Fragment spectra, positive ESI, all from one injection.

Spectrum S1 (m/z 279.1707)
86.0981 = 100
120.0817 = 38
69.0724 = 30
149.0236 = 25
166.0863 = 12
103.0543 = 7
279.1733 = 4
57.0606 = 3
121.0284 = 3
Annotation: Ion formula probably C15H23N2O3+. Another ion of the same compound would help confirm this. Much of the strong signal is not assigned to this ion. It comes off at 9.2 min.

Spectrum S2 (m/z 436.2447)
225.1602 = 100 C12H21N2O2+
253.1554 = 34 C13H21N2O3+ (loss of C9H13NO3)
126.0914 = 26 C7H12NO+
418.2314 = 21 C22H32N3O5+ (loss of H2O)
418.2144 = 8
144.1013 = 7 C7H14NO2+
197.1658 = 5 C11H21N2O+
128.1063 = 5 C7H14NO+
84.0824 = 4
271.1636 = 4
Annotation: C22H34N3O6+; most likely C22H33N3O6 as [M+H]+. No structure assigned. Likely class: Carboxylic acids and derivatives. (p = 0.90). It comes off at 9.5 min.

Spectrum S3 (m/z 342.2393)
86.0973 = 100 C5H12N+
116.0720 = 77 C5H10NO2+
199.1811 = 77 C11H23N2O+ (loss of C6H9NO3)
70.0674 = 49
229.1544 = 17 C11H21N2O3+ (loss of C6H11NO)
227.1735 = 13
211.0688 = 4
Annotation: Tentatively Ile-Ile-Pro, CCC(C)C(N)C(=O)NC(C(=O)N1CCCC1C(=O)O)C(C)CC or a related isomer (C17H31N3O4, [M+H]+). Likely class: Carboxylic acids and derivatives. (p = 0.53). It comes off at 9.4 min.
Structure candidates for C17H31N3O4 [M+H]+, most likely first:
- Ile-Ile-Pro, CCC(C)C(N)C(=O)NC(C(=O)N1CCCC1C(=O)O)C(C)CC: 0.13
- Ile-Leu-Pro, CCC(C)C(N)C(=O)NC(CC(C)C)C(=O)N1CCCC1C(=O)O: 0.08
- Leu-Ile-Pro, CCC(C)C(NC(=O)C(N)CC(C)C)C(=O)N1CCCC1C(=O)O: 0.05
- Leu-Leu-Pro, CC(C)CC(N)C(=O)NC(CC(C)C)C(=O)N1CCCC1C(=O)O: 0.05
- something else: 0.69

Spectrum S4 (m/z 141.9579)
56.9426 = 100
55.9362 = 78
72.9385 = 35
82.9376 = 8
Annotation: Likely inorganic or metal-containing ion. (p = 0.80). It comes off at 9.3 min.

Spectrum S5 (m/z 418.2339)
225.1609 = 100 C12H21N2O2+ (loss of C10H11NO3)
126.0896 = 36
225.1482 = 21 C13H21O3+ (loss of C9H11N3O2)
84.0786 = 11
120.0823 = 6
Annotation: Ion formula probably C22H32N3O5+. Another ion of the same compound would help confirm this. (p = 0.90). It comes off at 9.5 min.

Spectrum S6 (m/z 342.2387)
86.0976 = 100 C5H12N+
199.1781 = 87
116.0715 = 71 C5H10NO2+
227.1760 = 32 C12H23N2O2+ (loss of C5H9NO2)
70.0681 = 32
229.1531 = 14
Annotation: Tentatively Ile-Ile-Pro, CCC(C)C(N)C(=O)NC(C(=O)N1CCCC1C(=O)O)C(C)CC or a related isomer (C17H31N3O4, [M+H]+). Likely class: Carboxylic acids and derivatives. (p = 0.53). It comes off at 9.4 min.
Structure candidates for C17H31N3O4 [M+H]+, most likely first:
- Ile-Ile-Pro, CCC(C)C(N)C(=O)NC(C(=O)N1CCCC1C(=O)O)C(C)CC: 0.13
- Ile-Leu-Pro, CCC(C)C(N)C(=O)NC(CC(C)C)C(=O)N1CCCC1C(=O)O: 0.08
- Leu-Ile-Pro, CCC(C)C(NC(=O)C(N)CC(C)C)C(=O)N1CCCC1C(=O)O: 0.05
- Leu-Leu-Pro, CC(C)CC(N)C(=O)NC(CC(C)C)C(=O)N1CCCC1C(=O)O: 0.05
- something else: 0.69

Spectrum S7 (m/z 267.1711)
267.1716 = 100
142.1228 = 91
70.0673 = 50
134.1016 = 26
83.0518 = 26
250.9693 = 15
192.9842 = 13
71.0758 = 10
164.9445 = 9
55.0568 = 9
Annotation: Ion formula probably C14H23N2O3+. A better scan would help confirm this. It comes off at 9.4 min.

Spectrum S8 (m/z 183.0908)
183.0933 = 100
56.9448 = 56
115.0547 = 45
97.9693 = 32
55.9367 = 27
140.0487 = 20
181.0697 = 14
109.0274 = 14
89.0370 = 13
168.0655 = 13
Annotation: Ion formula probably C12H11N2+. This spectrum alone may not be enough to confirm it. Much of the strong signal is not assigned to this ion. It comes off at 9.4 min.

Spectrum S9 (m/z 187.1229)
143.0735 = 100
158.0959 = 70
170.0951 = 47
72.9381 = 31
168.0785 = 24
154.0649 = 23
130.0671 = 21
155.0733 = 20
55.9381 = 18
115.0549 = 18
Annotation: C12H15N2+; most likely C12H14N2 as [M+H]+. No structure assigned. It comes off at 9.3 min.

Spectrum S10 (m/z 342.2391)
86.0975 = 100 C5H12N+
199.1820 = 94 C11H23N2O+ (loss of C6H9NO3)
116.0714 = 84 C5H10NO2+
70.0672 = 33
227.1774 = 23 C12H23N2O2+ (loss of C5H9NO2)
229.1541 = 13 C11H21N2O3+ (loss of C6H11NO)
227.1685 = 9
171.1784 = 7
262.1445 = 7
296.1516 = 5
Annotation: Tentatively Ile-Ile-Pro, CCC(C)C(N)C(=O)NC(C(=O)N1CCCC1C(=O)O)C(C)CC or a related isomer (C17H31N3O4, [M+H]+). (p = 0.52). It comes off at 9.4 min.
Structure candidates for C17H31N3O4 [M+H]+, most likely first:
- Ile-Ile-Pro, CCC(C)C(N)C(=O)NC(C(=O)N1CCCC1C(=O)O)C(C)CC: 0.13
- Ile-Leu-Pro, CCC(C)C(N)C(=O)NC(CC(C)C)C(=O)N1CCCC1C(=O)O: 0.08
- Leu-Ile-Pro, CCC(C)C(NC(=O)C(N)CC(C)C)C(=O)N1CCCC1C(=O)O: 0.05
- Leu-Leu-Pro, CC(C)CC(N)C(=O)NC(CC(C)C)C(=O)N1CCCC1C(=O)O: 0.05
- something else: 0.69

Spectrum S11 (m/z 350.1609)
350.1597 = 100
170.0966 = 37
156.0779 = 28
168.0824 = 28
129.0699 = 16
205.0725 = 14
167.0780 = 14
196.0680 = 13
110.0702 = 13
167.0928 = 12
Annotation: Neutral losses: C6H12O6 to 170.0966. By mass alone: 170.0966 C12H12N+, 129.0699 C10H9+. It comes off at 9.4 min.

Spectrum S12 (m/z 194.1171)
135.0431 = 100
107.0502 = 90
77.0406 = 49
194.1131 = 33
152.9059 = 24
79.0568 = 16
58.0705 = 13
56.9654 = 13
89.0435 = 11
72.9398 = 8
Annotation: Ion formula probably C11H16NO2+. This spectrum alone may not be enough to confirm it. It comes off at 9.3 min.

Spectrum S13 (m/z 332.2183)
173.1283 = 100 C8H17N2O2+ (loss of C7H13NO3)
86.0991 = 35
201.1224 = 28 C9H17N2O3+ (loss of C6H13NO2)
128.1100 = 19
60.0475 = 16
87.0601 = 14
249.8819 = 6
69.0754 = 6
314.1397 = 4
244.1308 = 3
Annotation: Ion formula probably C15H30N3O5+. This spectrum alone may not be enough to confirm it. (p = 0.80). It comes off at 9.2 min.

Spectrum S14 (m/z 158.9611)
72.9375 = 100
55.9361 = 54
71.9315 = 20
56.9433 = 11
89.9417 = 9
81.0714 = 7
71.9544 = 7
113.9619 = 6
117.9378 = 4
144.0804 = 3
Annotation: Likely inorganic or metal-containing ion. (p = 0.80). It comes off at 9.4 min.

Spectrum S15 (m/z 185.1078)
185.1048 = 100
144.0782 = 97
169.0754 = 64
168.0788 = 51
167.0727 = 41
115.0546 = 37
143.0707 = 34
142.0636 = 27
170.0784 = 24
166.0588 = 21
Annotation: By mass alone: 115.0546 C9H7+. It comes off at 9.4 min.

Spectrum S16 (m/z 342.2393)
86.0977 = 100 C5H12N+
199.1813 = 75 C11H23N2O+ (loss of C6H9NO3)
116.0706 = 52 C5H10NO2+
70.0666 = 35
227.1754 = 17 C12H23N2O2+ (loss of C5H9NO2)
229.1572 = 7
254.0820 = 5
166.0737 = 3
Annotation: Tentatively Ile-Ile-Pro, CCC(C)C(N)C(=O)NC(C(=O)N1CCCC1C(=O)O)C(C)CC or a related isomer (C17H31N3O4, [M+H]+). Likely class: Carboxylic acids and derivatives. (p = 0.53). It comes off at 9.4 min.
Structure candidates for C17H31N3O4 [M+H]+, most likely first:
- Ile-Ile-Pro, CCC(C)C(N)C(=O)NC(C(=O)N1CCCC1C(=O)O)C(C)CC: 0.13
- Ile-Leu-Pro, CCC(C)C(N)C(=O)NC(CC(C)C)C(=O)N1CCCC1C(=O)O: 0.08
- Leu-Ile-Pro, CCC(C)C(NC(=O)C(N)CC(C)C)C(=O)N1CCCC1C(=O)O: 0.05
- Leu-Leu-Pro, CC(C)CC(N)C(=O)NC(CC(C)C)C(=O)N1CCCC1C(=O)O: 0.05
- something else: 0.69

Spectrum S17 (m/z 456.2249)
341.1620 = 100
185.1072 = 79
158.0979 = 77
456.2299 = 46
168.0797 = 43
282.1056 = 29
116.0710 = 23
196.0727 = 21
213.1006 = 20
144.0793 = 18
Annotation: By mass alone: 158.0979 C11H12N+, 116.0710 C5H10NO2+. It comes off at 9.5 min.

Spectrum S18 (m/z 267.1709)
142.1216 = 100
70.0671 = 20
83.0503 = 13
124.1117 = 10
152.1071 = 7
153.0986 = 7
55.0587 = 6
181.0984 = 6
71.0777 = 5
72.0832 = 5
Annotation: By mass alone: 124.1117 C8H14N+, 83.0503 C5H7O+. It comes off at 9.4 min.

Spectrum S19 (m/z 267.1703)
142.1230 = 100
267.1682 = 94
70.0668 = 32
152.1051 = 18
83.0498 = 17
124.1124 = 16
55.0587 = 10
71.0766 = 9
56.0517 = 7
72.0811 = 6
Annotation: By mass alone: 124.1124 C8H14N+, 83.0498 C5H7O+, 72.0811 C4H10N+. It comes off at 9.4 min.

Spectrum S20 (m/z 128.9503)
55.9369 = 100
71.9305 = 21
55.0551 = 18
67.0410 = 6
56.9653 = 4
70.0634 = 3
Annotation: Likely inorganic or metal-containing ion. (p = 0.80). It comes off at 9.4 min.

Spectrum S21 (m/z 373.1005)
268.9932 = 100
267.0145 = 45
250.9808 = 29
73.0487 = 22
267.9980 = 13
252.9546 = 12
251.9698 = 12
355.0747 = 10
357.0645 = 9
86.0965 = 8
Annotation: By mass alone: 86.0965 C5H12N+. Candidate ion formulas, none certain: C16H18N2NaO7+ (score 0.09, explains 57%). It comes off at 9.5 min.

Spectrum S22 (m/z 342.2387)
86.0978 = 100
116.0704 = 73 C5H10NO2+
199.1808 = 64 C11H23N2O+ (loss of C6H9NO3)
70.0676 = 49
227.1766 = 17 C12H23N2O2+ (loss of C5H9NO2)
255.1338 = 12 C12H19N2O4+ (loss of C5H13N)
324.1597 = 10
155.0704 = 7 C8H11O3+ (loss of C9H21N3O)
Annotation: Composition C17H32N3O4+; not identified further. Likely class: Carboxylic acids and derivatives. (p = 1.00). It comes off at 9.3 min.

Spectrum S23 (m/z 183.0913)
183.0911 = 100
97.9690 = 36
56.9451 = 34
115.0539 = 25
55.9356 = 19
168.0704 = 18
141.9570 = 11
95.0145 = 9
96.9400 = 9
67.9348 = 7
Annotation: Ion formula probably C12H11N2+. This spectrum alone may not be enough to confirm it. It comes off at 9.4 min.

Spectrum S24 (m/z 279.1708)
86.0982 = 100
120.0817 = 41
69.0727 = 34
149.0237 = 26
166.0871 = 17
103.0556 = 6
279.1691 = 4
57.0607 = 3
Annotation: Ion formula probably C15H23N2O3+. Another ion of the same compound would help confirm this. Much of the strong signal is not assigned to this ion. It comes off at 9.2 min.

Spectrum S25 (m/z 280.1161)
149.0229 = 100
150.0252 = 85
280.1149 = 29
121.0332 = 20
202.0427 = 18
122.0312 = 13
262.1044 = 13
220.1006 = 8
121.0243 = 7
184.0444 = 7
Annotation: Ion formula probably C12H19NNaO5+. Another ion of the same compound would help confirm this. It comes off at 9.5 min.

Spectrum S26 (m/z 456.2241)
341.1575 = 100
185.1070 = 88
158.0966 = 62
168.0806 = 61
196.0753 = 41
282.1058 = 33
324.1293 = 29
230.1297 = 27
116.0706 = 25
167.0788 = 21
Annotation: By mass alone: 158.0966 C11H12N+, 116.0706 C5H10NO2+. It comes off at 9.4 min.

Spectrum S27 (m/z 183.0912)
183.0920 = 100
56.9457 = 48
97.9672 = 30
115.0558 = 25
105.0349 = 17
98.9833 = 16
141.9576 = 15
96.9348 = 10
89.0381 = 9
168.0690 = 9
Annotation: Ion formula probably C12H11N2+. This spectrum alone may not be enough to confirm it. Much of the strong signal is not assigned to this ion. It comes off at 9.4 min.

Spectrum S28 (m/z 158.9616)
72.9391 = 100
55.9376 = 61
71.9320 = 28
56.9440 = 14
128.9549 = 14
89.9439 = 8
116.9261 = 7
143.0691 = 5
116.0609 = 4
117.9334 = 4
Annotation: Likely inorganic or metal-containing ion. (p = 0.80). It comes off at 9.3 min.

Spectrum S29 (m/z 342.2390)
86.0972 = 100 C5H12N+
199.1800 = 81 C11H23N2O+ (loss of C6H9NO3)
116.0700 = 59 C5H10NO2+
70.0676 = 42
227.1721 = 26
229.1526 = 12
Annotation: Tentatively Ile-Ile-Pro, CCC(C)C(N)C(=O)NC(C(=O)N1CCCC1C(=O)O)C(C)CC or a related isomer (C17H31N3O4, [M+H]+). (p = 0.53). It comes off at 9.4 min.
Structure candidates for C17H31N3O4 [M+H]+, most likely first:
- Ile-Ile-Pro, CCC(C)C(N)C(=O)NC(C(=O)N1CCCC1C(=O)O)C(C)CC: 0.13
- Ile-Leu-Pro, CCC(C)C(N)C(=O)NC(CC(C)C)C(=O)N1CCCC1C(=O)O: 0.08
- Leu-Ile-Pro, CCC(C)C(NC(=O)C(N)CC(C)C)C(=O)N1CCCC1C(=O)O: 0.05
- Leu-Leu-Pro, CC(C)CC(N)C(=O)NC(CC(C)C)C(=O)N1CCCC1C(=O)O: 0.05
- something else: 0.69

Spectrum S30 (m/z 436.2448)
225.1597 = 100 C12H21N2O2+
253.1538 = 34 C13H21N2O3+ (loss of C9H13NO3)
418.2310 = 32
126.0908 = 26 C7H12NO+
144.1018 = 7 C7H14NO2+
243.1756 = 6 C17H23O+ (loss of C5H11N3O5)
197.1657 = 5 C11H21N2O+
436.2503 = 5
128.1035 = 3
271.1705 = 3
Annotation: C22H34N3O6+; most likely C22H33N3O6 as [M+H]+. No structure assigned. Likely class: Carboxylic acids and derivatives. (p = 0.90). It comes off at 9.5 min.

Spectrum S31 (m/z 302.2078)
143.1178 = 100 C7H15N2O+ (loss of C7H13NO3)
86.0980 = 73
75.0563 = 15 C2H7N2O+
69.0725 = 13
132.1033 = 10
171.1094 = 4
171.1185 = 4
Annotation: Ion formula probably C14H28N3O4+. This spectrum alone may not be enough to confirm it. (p = 0.74). It comes off at 9.3 min.
Structure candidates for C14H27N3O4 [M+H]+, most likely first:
- Ala-Leu-Val, CC(C)CC(NC(=O)C(C)N)C(=O)NC(C(=O)O)C(C)C: 0.11
- Ala-Ile-Val, CCC(C)C(NC(=O)C(C)N)C(=O)NC(C(=O)O)C(C)C: 0.06
- something else: 0.83

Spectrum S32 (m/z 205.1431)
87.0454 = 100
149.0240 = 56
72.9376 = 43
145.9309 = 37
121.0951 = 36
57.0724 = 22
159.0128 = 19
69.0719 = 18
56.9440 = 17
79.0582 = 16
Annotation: C10H21O4+; most likely C10H20O4 as [M+H]+. No structure assigned. Much of the strong signal is not assigned to this ion. It comes off at 9.3 min.

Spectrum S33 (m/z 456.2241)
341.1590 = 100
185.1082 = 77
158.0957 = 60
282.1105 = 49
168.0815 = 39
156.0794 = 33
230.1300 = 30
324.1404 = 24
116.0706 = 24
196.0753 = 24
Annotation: By mass alone: 116.0706 C5H10NO2+. It comes off at 9.5 min.

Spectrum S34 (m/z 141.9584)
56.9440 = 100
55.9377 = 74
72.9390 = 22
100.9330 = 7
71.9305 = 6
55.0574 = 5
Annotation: Likely inorganic or metal-containing ion. (p = 0.80). It comes off at 9.3 min.

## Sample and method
Source given for the study: vinegar
Acquired on: Agilent 5977B,  TripleTOF5600
Sample metadata: material: commercial vinegar
Project: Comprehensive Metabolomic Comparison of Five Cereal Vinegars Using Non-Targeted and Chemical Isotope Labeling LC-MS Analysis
